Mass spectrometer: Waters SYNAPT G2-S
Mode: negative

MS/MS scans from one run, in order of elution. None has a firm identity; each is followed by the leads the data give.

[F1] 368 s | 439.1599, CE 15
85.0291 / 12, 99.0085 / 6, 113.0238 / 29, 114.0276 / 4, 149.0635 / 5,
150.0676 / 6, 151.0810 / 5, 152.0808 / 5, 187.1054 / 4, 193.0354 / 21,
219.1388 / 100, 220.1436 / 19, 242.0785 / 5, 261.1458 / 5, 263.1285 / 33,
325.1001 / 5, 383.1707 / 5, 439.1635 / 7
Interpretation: C21H27O10-; most likely C21H28O10 as [M-H]-. No structure assigned.
Peak assignments: m/z 85.0291 C4H5O2-; m/z 99.0085 C4H3O3-; m/z 113.0238 C5H5O3-; m/z 193.0354 C6H9O7-; m/z 219.1388 C14H19O2-; m/z 263.1285 C15H19O4-; m/z 383.1707 C19H27O8- (C2O2 lost); m/z 439.1635 precursor
Possible structures for C21H28O10 [M-H]- (probability): gamma-CEHC glucuronide, Cc1c(OC2OC(C(=O)O)C(O)C(O)C2O)cc2c(c1C)OC(C)(CCC(=O)O)CC2 0.23; Cc1c(O)cc2c(c1C)OC(C)(CCC(=O)OC1OC(C(=O)O)C(O)C(O)C1O)CC2 (in silico) 0.05; none of these 0.72

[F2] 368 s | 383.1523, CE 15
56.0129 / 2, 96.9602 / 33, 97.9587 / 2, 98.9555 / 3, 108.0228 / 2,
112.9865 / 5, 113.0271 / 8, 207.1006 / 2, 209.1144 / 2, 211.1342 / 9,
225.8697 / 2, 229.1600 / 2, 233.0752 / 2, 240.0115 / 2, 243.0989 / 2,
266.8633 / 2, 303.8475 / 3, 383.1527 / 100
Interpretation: C19H27O6S-; most likely C19H28O6S as [M-H]-. No structure assigned. A better scan would help confirm this.
Peak assignments: m/z 96.9602 HO4S-; m/z 211.1342 C12H19O3-; m/z 229.1600 C16H21O-; m/z 383.1527 precursor
Possible structures for C19H28O6S [M-H]- (probability): 3beta-sulfooxy-16alpha-hydroxy-androst-5-en-17-one, CC12CCC3C(CC=C4CC(OS(=O)(=O)O)CCC43C)C1CC(O)C2=O 0.20; CC12CCC3C(C(O)C=C4CC(OS(=O)(=O)O)CCC43C)C1CCC2=O 0.06; CC12CCC3C(CC=C4CC(O)(OS(=O)(=O)O)CCC43C)C1CCC2=O 0.05; 11-ketoetiocholanolone sulfate, CC12CC(=O)C3C(CCC4CC(OS(=O)(=O)O)CCC43C)C1CCC2=O 0.05; 19-hydroxy-17-oxoandrost-5-en-3-yl sulfuric acid, CC12CCC3C(CC=C4CC(OS(=O)(=O)O)CCC43CO)C1CCC2=O 0.04; none of these 0.60

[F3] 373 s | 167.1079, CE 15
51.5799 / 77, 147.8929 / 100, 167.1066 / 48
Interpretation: Composition C10H15O2-; not identified further. A better scan would help confirm this. Some main peaks are unassigned, so the spectrum may be mixed.

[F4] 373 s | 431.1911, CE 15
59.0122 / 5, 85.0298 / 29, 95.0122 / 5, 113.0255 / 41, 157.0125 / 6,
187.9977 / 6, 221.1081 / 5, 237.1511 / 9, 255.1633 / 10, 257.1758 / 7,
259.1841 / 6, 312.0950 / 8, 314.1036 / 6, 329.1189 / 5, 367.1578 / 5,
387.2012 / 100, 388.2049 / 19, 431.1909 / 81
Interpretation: Best ion formula, uncertain: C20H31O10-. A better scan would help confirm this.
Peak assignments: m/z 85.0298 C4H5O2-; m/z 113.0255 C5H5O3-; m/z 237.1511 C14H21O3-; m/z 257.1758 C14H25O4-; m/z 387.2012 C19H31O8- (CO2 lost); m/z 431.1909 precursor

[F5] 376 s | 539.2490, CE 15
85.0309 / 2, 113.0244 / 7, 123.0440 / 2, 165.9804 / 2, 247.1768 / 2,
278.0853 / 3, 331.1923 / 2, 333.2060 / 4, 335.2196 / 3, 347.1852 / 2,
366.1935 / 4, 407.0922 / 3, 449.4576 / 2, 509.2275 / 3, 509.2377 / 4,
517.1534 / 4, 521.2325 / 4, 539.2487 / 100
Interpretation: Precursor loses CH2O to 509.2377. Low-mass fragments fit 113.0244 C5H5O3-, 85.0309 C4H5O2-. Possible markers: 113.0244 (hexuronic acid or hexose fragment). No confident formula. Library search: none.

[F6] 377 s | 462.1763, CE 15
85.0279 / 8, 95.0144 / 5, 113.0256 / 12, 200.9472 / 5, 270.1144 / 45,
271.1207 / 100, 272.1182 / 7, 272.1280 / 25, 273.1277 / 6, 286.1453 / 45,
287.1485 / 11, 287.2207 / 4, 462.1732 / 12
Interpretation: Best ion formula, uncertain: C23H28NO9-.
Peak assignments: m/z 95.0144 C5H3O2-; m/z 113.0256 C5H5O3-; m/z 270.1144 C16H16NO3-; m/z 271.1207 C13H19O6-; m/z 272.1280 C16H18NO3-; m/z 273.1277 C20H17O-; m/z 286.1453 C17H20NO3-; m/z 462.1732 precursor

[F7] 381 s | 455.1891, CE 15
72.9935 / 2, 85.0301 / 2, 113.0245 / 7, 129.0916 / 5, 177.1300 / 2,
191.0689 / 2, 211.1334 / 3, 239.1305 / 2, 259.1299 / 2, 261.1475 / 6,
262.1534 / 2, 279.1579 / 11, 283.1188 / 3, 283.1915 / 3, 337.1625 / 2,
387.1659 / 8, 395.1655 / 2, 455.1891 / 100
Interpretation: C20H32NaO10-; most likely C20H34O10 as [M+Na-2H]-. No structure assigned. Another ion of the same compound would help confirm this.
Peak assignments: m/z 72.9935 C2HO3-; m/z 85.0301 C4H5O2-; m/z 113.0245 C5H5O3-; m/z 129.0916 C7H13O2-; m/z 177.1300 C12H17O-; m/z 191.0689 C9H12NaO3-; m/z 239.1305 C13H19O4-; m/z 259.1299 C14H20NaO3-; m/z 261.1475 C14H22NaO3-; m/z 279.1579 C14H24NaO4-; m/z 337.1625 C16H26NaO6-; m/z 455.1891 precursor

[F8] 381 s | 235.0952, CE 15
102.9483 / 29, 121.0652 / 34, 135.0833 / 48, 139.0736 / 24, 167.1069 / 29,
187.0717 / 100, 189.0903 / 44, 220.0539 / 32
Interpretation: Composition C11H16NaO4-; not identified further. Another ion of the same compound would help confirm this. Some main peaks are unassigned, so the spectrum may be mixed.

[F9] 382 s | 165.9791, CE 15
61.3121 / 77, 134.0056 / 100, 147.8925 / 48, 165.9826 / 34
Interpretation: Composition C7H4NS2-; not identified further. A better scan would help confirm this.

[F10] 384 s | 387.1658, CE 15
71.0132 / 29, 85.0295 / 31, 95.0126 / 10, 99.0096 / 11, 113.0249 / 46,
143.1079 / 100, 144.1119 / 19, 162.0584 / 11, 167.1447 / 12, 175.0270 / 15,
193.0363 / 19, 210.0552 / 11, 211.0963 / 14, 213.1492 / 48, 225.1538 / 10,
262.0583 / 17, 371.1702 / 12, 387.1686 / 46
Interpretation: Best ion formula, uncertain: C18H27O9-.
Peak assignments: m/z 71.0132 C3H3O2-; m/z 85.0295 C4H5O2-; m/z 95.0126 C5H3O2-; m/z 99.0096 C4H3O3-; m/z 113.0249 C5H5O3-; m/z 143.1079 C8H15O2-; m/z 167.1447 C11H19O-; m/z 193.0363 C6H9O7-; m/z 211.0963 C11H15O4-; m/z 213.1492 C12H21O3-; m/z 387.1686 precursor

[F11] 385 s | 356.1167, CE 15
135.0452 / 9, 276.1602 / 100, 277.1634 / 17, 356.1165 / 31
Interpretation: C16H22NO6S-; most likely C16H23NO6S as [M-H]-. No structure assigned.
Peak assignments: m/z 135.0452 C8H7O2-; m/z 276.1602 C16H22NO3- (SO3 lost); m/z 356.1165 precursor
Possible structures for C16H23NO6S [M-H]- (probability): Desmethyltetrahydropiperine sulfate, O=C(CCCCc1ccc(O)c(OS(=O)(=O)O)c1)N1CCCCC1 0.46; none of these 0.54

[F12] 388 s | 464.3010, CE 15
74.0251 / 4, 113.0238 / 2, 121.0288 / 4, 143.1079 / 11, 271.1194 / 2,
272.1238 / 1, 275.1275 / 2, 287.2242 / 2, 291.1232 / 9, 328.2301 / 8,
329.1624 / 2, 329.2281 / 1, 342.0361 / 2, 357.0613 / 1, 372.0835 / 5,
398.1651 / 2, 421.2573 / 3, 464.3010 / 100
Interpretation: Best ion formula, uncertain: C26H42NO6-.
Peak assignments: m/z 74.0251 C2H4NO2-; m/z 113.0238 C5H5O3-; m/z 121.0288 C7H5O2-; m/z 143.1079 C8H15O2-; m/z 271.1194 C13H19O6-; m/z 275.1275 C16H19O4-; m/z 287.2242 C16H31O4-; m/z 291.1232 C16H19O5-; m/z 328.2301 C21H30NO2-; m/z 329.2281 C25H29-; m/z 421.2573 C24H37O6- (C2H5N lost); m/z 464.3010 precursor
Possible structures for C26H43NO6 [M-H]- (probability): CC(CCC(=O)NCC(=O)O)C1CCC2C3CC(O)C4CC(O)CCC4(C)C3CC(O)C12C 0.19; CC(CCC(=O)NCC(=O)O)C1CCC2C3(O)CCC4CC(O)CCC4(C)C3CC(O)C12C 0.09; glycocholic acid, CC(CCC(=O)NCC(=O)O)C1CCC2C3C(O)CC4CC(O)CCC4(C)C3CC(O)C12C 0.05; none of these 0.67

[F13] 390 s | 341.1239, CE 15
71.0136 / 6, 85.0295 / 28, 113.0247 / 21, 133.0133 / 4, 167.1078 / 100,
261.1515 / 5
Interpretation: Best ion formula, uncertain: C16H21O8-. A better scan would help confirm this.
Peak assignments: m/z 71.0136 C3H3O2-; m/z 85.0295 C4H5O2-; m/z 113.0247 C5H5O3-; m/z 133.0133 C4H5O5-; m/z 167.1078 C10H15O2-

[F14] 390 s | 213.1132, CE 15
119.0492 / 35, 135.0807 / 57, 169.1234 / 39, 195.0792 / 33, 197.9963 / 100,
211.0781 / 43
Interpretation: Best ion formula, uncertain: C11H17O4-. A better scan would help confirm this.

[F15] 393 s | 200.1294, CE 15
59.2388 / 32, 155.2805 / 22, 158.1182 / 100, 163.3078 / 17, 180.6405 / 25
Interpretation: C10H18NO3-; most likely C10H19NO3 as [M-H]-. No structure assigned. Likely class: Carboxylic acids and derivatives. A better scan would help confirm this.
Peak assignments: m/z 158.1182 C8H16NO2- (C2H2O lost)
Possible structures for C10H19NO3 [M-H]- (probability): N-Acetylaminooctanoic acid, CCCCCCC(NC(C)=O)C(=O)O 0.13; 2-acetamido-6-methylheptanoic acid, CC(=O)NC(CCCC(C)C)C(=O)O 0.03; none of these 0.84
